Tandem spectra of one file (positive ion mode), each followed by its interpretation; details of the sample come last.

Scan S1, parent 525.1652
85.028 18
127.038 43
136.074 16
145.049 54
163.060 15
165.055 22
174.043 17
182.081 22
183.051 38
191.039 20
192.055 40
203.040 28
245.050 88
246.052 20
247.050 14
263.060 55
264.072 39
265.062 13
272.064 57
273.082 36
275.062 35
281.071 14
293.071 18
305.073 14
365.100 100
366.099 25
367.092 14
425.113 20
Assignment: By mass alone: 163.060 C6H11O5+, 85.028 C4H5O2+. tR 19 s.

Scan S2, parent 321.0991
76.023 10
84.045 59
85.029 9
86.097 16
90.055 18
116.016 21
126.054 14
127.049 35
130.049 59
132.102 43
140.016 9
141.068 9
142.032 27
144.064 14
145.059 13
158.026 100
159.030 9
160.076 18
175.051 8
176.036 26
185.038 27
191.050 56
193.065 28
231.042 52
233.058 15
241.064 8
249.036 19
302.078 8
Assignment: By mass alone: 130.049 C5H8NO3+, 90.055 C3H8NO2+, 86.097 C5H12N+, 85.029 C4H5O2+, 84.045 C4H6NO+. Possible markers: 86.097 (leucine or isoleucine immonium), 84.045 (glutamate or glutamine fragment). tR 25 s.

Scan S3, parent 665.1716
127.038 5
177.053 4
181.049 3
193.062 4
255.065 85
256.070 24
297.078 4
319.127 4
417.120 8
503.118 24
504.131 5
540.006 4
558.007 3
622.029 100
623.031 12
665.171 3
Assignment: Ion C30H33O17+, likely [M+H]+ of C30H32O17; structure open. Some main peaks are unassigned, so the spectrum may be mixed. tR 204 s.

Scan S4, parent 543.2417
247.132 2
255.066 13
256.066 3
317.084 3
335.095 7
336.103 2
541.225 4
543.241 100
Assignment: Ion formula probably C24H40NaO12+. Another ion of the same compound would help confirm this. tR 206 s.

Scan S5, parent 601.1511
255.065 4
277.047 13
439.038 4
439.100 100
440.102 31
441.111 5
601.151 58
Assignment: Ion C27H30NaO14+, likely [M+Na]+ of C27H30O14; structure open. Another ion of the same compound would help confirm this. tR 174 s.
Annotated peaks: 601.151 precursor | 439.100 C21H20NaO9+ | 277.047 C15H10NaO4+

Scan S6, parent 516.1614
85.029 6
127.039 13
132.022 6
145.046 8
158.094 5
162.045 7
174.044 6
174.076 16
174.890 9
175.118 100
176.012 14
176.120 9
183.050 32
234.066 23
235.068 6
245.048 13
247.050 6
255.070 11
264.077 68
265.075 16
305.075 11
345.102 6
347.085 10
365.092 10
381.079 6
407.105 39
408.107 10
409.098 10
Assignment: By mass alone: 127.039 C6H7O3+, 85.029 C4H5O2+. tR 16 s.

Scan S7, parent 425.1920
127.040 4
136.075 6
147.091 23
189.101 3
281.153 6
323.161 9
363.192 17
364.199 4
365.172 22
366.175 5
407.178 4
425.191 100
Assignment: Neutral losses: C2H4O2 to 365.172. By mass alone: 147.091 C9H11N2+. tR 204 s.

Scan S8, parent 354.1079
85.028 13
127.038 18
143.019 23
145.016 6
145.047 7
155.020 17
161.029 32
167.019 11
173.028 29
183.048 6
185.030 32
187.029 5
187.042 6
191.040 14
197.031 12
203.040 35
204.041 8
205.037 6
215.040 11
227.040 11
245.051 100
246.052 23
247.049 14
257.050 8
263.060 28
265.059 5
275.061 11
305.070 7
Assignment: Tentative formulas, best first: C16H18F2N3O2S+ (score 0.86, explains 77%). Top candidate: [M+H]+ of C16H17F2N3O2S. If C16H18F2N3O2S+: main product ions: 183.048 C9H11O2S+, 145.047 C7H10FS+, 127.038 C4H9F2S+, 85.028 C4H5O2+. tR 18 s.

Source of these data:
Source given for the study: food metagenome
Acquired on: maXis
Preparation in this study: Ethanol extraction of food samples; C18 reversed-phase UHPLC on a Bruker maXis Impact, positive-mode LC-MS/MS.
This injection: extract: ethanol; method: C18 RP-UHPLC, positive mode, maXis Impact; material: tofu; food group: Tofu
Project: GFOP - Food - Plate15 grain
MassIVE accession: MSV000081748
